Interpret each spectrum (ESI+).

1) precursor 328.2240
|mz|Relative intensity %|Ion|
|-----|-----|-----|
|70.068|71||
|86.097|8|C5H12N+|
|169.134|15|C9H17N2O+|
|183.148|9||
|197.127|4||
|211.144|9|C11H19N2O2+|
|215.139|100|C10H19N2O3+|
|328.224|18|precursor|
Result: [M+H]+ of C16H29N3O4; a weak lead is CCC(C)C(NC(=O)C1CCCN1C(=O)C(N)C(C)C)C(=O)O or something close to it. RT = 7.6 min.
Possible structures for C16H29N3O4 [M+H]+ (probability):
  0.28 Ile-Pro-Val, CCC(C)C(N)C(=O)N1CCCC1C(=O)NC(C(=O)O)C(C)C
  0.10 Leu-Pro-Val, CC(C)CC(N)C(=O)N1CCCC1C(=O)NC(C(=O)O)C(C)C
  0.03 CCC(C)C(NC(=O)C1CCCN1C(=O)C(N)C(C)C)C(=O)O
  0.59 not listed

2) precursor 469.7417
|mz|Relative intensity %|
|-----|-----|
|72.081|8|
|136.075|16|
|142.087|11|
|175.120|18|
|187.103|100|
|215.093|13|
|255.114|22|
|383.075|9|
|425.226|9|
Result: By mass alone: 142.087 C7H12NO2+, 72.081 C4H10N+. RT = 7.7 min

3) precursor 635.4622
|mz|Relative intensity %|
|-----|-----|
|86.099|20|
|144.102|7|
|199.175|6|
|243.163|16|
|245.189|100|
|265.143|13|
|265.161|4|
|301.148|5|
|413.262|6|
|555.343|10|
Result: Tentative composition C36H63N2O7+. RT = 7.7 min

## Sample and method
Source given for the study: vinegar
Instrument: Agilent 5977B,  TripleTOF5600
Sample: material: commercial vinegar
Study: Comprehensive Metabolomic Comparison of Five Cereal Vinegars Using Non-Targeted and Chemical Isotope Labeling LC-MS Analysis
Tags: GC-MS, LC-MS
